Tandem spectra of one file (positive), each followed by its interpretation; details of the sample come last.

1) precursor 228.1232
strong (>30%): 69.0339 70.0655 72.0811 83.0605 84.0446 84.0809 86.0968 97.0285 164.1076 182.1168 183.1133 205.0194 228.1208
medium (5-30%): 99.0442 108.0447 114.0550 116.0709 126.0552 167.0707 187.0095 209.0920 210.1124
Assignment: Precursor loses H2O to 210.1124, CH2O2 + H2O to 164.1076. Small ions: 164.1076 C10H14NO+, 126.0552 C6H8NO2+, 116.0709 C5H10NO2+, 114.0550 C5H8NO2+, 108.0447 C6H6NO+, 99.0442 C5H7O2+, 97.0285 C5H5O2+, 86.0968 C5H12N+, 84.0809 C5H10N+, 84.0446 C4H6NO+, 83.0605 C4H7N2+, 72.0811 C4H10N+, 70.0655 C4H8N+, 69.0339 C4H5O+. Commonly read as 86.0968 (leucine or isoleucine immonium), 84.0809 (lysine or pipecolate immonium), 84.0446 (glutamate or glutamine fragment), though other structures fit. No formula scored well. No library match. Retention 0.4 min.

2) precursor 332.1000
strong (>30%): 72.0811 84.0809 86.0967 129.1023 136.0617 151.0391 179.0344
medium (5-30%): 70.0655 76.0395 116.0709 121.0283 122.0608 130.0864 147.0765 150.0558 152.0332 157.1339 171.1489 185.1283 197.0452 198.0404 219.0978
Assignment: Small ions: 157.1339 C8H17N2O+, 147.0765 C5H11N2O3+, 136.0617 C5H6N5+, 130.0864 C6H12NO2+, 129.1023 C6H13N2O+, 122.0608 C7H8NO+, 116.0709 C5H10NO2+, 86.0967 C5H12N+, 84.0809 C5H10N+, 76.0395 C2H6NO2+, 72.0811 C4H10N+, 70.0655 C4H8N+. Commonly read as 136.0617 (protonated adenine), 86.0967 (leucine or isoleucine immonium), 84.0809 (lysine or pipecolate immonium), though other structures fit. No formula scored well. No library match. Retention 0.4 min.

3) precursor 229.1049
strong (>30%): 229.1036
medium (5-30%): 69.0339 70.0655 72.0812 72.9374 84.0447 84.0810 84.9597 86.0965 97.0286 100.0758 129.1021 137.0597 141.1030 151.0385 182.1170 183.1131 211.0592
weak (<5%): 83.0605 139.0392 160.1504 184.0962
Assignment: Small ions: 100.0758 C5H10NO+, 86.0965 C5H12N+, 84.0810 C5H10N+, 84.0447 C4H6NO+, 83.0605 C4H7N2+, 72.0812 C4H10N+, 70.0655 C4H8N+. Commonly read as 86.0965 (leucine or isoleucine immonium), 84.0810 (lysine or pipecolate immonium), 84.0447 (glutamate or glutamine fragment), though other structures fit. No formula scored well. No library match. Retention 0.5 min.

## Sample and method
Organism or sample type: Rattus norvegicus
Mass spectrometer: Q Exactive
Preparation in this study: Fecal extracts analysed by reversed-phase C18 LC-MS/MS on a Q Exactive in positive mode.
Setting: normal light-dark cycle
Material: feces
Treatment: control diet
Title: ONR Primary - Rat - fecal
Keywords: ONR, Stool, metabolomics, sleep, GNPS
